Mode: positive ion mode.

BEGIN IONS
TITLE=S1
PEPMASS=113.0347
67.0548 3
68.0502 1
69.0341 2
70.0294 35 C3H4NO+ loss of HNCO
70.0657 2
71.0497 1
90.0011 2
95.0244 3 C4H3N2O+ loss of H2O
95.0495 2
96.0084 21 C4H2NO2+ loss of NH3
96.0449 1
99.0064 2
113.0348 100 C4H5N2O2+ precursor
END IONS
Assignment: Tentatively Uracil, O=c1cc[nH]c(=O)[nH]1 (C4H4N2O2, [M+H]+). Class: Diazines. Retention 111 s.
Ranked candidates for C4H4N2O2 [M+H]+: Uracil, O=c1cc[nH]c(=O)[nH]1 (0.66); none of these (0.34)

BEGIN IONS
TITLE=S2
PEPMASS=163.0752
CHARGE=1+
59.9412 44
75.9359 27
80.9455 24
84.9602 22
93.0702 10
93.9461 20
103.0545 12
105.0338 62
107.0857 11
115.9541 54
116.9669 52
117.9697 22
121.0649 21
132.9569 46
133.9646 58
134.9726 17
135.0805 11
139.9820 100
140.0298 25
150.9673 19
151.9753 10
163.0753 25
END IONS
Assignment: The ion is C10H11O2+. A better scan would help confirm this. Some main peaks are unassigned, so the spectrum may be mixed. Retention 117 s.

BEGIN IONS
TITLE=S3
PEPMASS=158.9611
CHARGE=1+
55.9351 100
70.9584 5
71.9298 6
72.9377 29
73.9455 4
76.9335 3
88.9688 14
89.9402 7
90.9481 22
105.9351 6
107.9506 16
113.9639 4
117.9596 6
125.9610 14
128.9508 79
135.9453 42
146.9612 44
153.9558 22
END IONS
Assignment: Reads as inorganic or metal-containing ion. Retention 110 s.

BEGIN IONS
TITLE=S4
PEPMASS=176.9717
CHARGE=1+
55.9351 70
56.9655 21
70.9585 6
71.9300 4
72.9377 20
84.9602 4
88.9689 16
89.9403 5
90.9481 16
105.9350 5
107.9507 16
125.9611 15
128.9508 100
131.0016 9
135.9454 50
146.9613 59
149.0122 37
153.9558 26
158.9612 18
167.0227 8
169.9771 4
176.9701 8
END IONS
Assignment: Reads as inorganic or metal-containing ion. Retention 111 s.

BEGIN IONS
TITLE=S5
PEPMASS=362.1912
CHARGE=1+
56.0503 15 C3H6N+
70.0658 34 C4H8N+
72.0814 11 C4H10N+
74.0606 59 C3H8NO+
84.0448 54 C4H6NO+
84.0811 18 C5H10N+
86.0968 45 C5H12N+
101.0713 14 C4H9N2O+
102.0553 34 C4H8NO2+
110.0716 11 C5H8N3+
112.0762 6 C6H10NO+
120.0809 17 C8H10N+
129.1023 7 C6H13N2O+
132.1019 19 C6H14NO2+
140.0706 55 C7H10NO2+
168.0651 14 C8H10NO3+
185.0927 11 C8H13N2O3+
197.1289 10 C10H17N2O2+
203.1024 78 C8H15N2O4+
231.0972 100 C9H15N2O5+
243.1342 10 C11H19N2O4+
362.1899 9 C15H28N3O7+ precursor
END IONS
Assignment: [M+H]+ of C15H27N3O7; a weak lead is Thr-Glu-Ile, CCC(C)C(NC(=O)C(CCC(=O)O)NC(=O)C(N)C(C)O)C(=O)O or something close to it. Class: Polypeptides. Retention 110 s.
Ranked candidates for C15H27N3O7 [M+H]+: Thr-Glu-Leu, CC(C)CC(NC(=O)C(CCC(=O)O)NC(=O)C(N)C(C)O)C(=O)O (0.25); Thr-Glu-Ile, CCC(C)C(NC(=O)C(CCC(=O)O)NC(=O)C(N)C(C)O)C(=O)O (0.09); none of these (0.66)

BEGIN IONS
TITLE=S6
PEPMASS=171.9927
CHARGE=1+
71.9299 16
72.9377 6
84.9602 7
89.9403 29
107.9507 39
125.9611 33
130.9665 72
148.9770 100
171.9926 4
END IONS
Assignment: Reads as inorganic or metal-containing ion. Retention 113 s.

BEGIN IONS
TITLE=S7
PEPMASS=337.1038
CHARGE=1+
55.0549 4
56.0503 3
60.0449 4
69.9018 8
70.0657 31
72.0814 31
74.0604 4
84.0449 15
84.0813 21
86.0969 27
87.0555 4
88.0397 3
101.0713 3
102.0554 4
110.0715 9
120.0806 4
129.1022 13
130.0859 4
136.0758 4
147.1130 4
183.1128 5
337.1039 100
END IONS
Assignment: By mass alone: 120.0806 C8H10N+, 102.0554 C4H8NO2+, 101.0713 C4H9N2O+, 88.0397 C3H6NO2+, 87.0555 C3H7N2O+, 86.0969 C5H12N+, 84.0813 C5H10N+, 84.0449 C4H6NO+, 74.0604 C3H8NO+, 72.0814 C4H10N+, 70.0657 C4H8N+, 60.0449 C2H6NO+, 56.0503 C3H6N+, 55.0549 C4H7+. Possible markers: 86.0969 (leucine or isoleucine immonium), 84.0813 (lysine or pipecolate immonium), 84.0449 (glutamate or glutamine fragment). Formula candidates: C16H13N6O3+ (92% of fragment height). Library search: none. Retention 110 s.

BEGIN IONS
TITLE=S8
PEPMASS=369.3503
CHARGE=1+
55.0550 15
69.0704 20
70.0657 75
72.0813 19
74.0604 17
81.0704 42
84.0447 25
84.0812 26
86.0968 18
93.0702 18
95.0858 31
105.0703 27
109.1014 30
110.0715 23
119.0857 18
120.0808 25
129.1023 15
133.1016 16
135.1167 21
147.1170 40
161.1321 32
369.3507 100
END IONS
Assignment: By mass alone: 161.1321 C12H17+, 147.1170 C11H15+, 135.1167 C10H15+, 133.1016 C10H13+, 120.0808 C8H10N+, 119.0857 C9H11+, 109.1014 C8H13+, 105.0703 C8H9+, 95.0858 C7H11+, 93.0702 C7H9+, 86.0968 C5H12N+, 84.0812 C5H10N+, 84.0447 C4H6NO+, 81.0704 C6H9+, 74.0604 C3H8NO+, 72.0813 C4H10N+, 70.0657 C4H8N+, 69.0704 C5H9+, 55.0550 C4H7+. Possible markers: 120.0808 (phenylalanine immonium), 86.0968 (leucine or isoleucine immonium), 84.0812 (lysine or pipecolate immonium). No formula scored well. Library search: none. Retention 109 s.

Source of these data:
Source: Golden Syrian hamster
Mass spectrometer: Q Exactive Plus
Material: gut
Health: infected with Leishmania donovani
Treatment: antibiotics
Method: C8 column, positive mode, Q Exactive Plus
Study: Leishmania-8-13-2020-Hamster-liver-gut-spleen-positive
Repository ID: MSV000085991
